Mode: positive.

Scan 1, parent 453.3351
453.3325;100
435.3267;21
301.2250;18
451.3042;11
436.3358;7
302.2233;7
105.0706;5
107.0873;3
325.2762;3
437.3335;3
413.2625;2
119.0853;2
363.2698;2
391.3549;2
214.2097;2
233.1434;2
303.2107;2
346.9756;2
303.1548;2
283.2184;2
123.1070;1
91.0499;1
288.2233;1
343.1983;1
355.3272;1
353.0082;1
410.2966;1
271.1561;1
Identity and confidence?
Mass differences fit H2O to 435.3267. Low-mass fragments fit 107.0873 C8H11+. Formula: undetermined. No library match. Observed at 29.0 min.

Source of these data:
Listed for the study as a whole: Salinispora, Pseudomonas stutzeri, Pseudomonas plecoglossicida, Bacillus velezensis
MS platform: micrOTOF-Q II
Preparation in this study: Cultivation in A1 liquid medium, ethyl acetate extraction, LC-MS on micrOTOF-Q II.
Medium: A1 liquid medium
Extract: ethyl acetate
Material: culture extract
Data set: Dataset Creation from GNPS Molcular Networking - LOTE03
Tags: Marine, Bacteria
MassIVE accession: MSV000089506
